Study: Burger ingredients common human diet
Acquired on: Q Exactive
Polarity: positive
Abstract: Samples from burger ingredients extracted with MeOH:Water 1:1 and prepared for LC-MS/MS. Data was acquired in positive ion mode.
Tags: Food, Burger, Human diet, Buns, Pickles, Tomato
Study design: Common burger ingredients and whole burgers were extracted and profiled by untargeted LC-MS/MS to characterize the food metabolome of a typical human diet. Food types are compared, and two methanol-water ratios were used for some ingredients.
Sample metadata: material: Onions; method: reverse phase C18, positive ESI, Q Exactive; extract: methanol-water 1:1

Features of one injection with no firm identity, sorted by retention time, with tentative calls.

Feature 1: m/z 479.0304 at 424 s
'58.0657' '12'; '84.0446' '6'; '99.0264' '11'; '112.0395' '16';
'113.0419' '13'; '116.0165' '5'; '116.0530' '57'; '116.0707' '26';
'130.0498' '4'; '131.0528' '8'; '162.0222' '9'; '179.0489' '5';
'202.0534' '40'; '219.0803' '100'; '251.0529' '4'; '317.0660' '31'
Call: Small ions: 116.0707 C5H10NO2+, 112.0395 C5H6NO2+, 84.0446 C4H6NO+, 58.0657 C3H8N+.

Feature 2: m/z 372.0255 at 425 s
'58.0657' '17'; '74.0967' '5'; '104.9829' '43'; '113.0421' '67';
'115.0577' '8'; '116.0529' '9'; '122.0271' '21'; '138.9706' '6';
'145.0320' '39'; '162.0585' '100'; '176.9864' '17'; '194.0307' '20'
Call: Small ions: 74.0967 C4H12N+, 58.0657 C3H8N+.

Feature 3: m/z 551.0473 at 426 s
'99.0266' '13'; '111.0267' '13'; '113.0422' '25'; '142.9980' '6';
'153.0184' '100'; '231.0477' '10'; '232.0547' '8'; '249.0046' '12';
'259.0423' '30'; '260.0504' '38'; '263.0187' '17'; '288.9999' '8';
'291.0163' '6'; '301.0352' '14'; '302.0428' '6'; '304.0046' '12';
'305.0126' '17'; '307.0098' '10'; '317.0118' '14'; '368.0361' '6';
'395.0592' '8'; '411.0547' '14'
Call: Candidate ion formulas, none certain: C21H20NaO14S+ (score 0.41, explains 100%). Small ions: 142.9980 C5H3O5+.

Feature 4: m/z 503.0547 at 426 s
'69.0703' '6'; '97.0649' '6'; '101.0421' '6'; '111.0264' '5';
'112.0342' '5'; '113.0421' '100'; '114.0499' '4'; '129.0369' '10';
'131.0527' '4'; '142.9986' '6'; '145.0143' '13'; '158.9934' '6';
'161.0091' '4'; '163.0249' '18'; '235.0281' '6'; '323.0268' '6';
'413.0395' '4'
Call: Candidate ion formulas, none certain: C20H20N2NaO8S2+ (score 0.10, explains 100%). Small ions: 97.0649 C6H9O+, 69.0703 C5H9+.

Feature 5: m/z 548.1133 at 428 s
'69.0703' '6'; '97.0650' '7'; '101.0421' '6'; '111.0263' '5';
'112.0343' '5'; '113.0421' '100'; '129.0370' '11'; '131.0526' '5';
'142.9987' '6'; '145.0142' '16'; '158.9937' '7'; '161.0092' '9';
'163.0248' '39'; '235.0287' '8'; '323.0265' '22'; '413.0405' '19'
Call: Small ions: 97.0650 C6H9O+, 69.0703 C5H9+.

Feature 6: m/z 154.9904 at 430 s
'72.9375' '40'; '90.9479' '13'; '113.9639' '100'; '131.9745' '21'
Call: Likely inorganic or metal-containing ion.

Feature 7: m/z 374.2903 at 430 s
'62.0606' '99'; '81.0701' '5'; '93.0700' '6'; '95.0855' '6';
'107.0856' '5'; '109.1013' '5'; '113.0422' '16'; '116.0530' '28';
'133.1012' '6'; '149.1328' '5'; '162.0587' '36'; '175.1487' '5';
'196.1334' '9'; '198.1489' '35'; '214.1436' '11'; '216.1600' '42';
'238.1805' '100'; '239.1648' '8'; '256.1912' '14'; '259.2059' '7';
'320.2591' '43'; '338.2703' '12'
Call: Ion formula C20H40NO5+; adduct and structure open.
Peaks: 62.0606: C2H8NO+; 81.0701: C6H9+; 93.0700: C7H9+; 95.0855: C7H11+; 107.0856: C8H11+; 109.1013: C8H13+; 133.1012: C10H13+; 149.1328: C11H17+; 175.1487: C13H19+; 196.1334: C11H18NO2+; 198.1489: C11H20NO2+; 214.1436: C11H20NO3+; 216.1600: C11H22NO3+; 256.1912: C14H26NO3+; 259.2059: C18H27O+; 320.2591: C20H34NO2+; 338.2703: C20H36NO3+

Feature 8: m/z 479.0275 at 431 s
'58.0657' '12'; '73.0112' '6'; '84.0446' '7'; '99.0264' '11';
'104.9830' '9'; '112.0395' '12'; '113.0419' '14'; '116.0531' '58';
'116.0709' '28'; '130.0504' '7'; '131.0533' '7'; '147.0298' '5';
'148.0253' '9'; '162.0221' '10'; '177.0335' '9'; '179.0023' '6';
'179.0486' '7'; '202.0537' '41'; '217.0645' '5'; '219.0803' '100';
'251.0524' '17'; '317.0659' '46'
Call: Small ions: 130.0504 C5H8NO3+, 116.0709 C5H10NO2+, 112.0395 C5H6NO2+, 84.0446 C4H6NO+, 58.0657 C3H8N+.
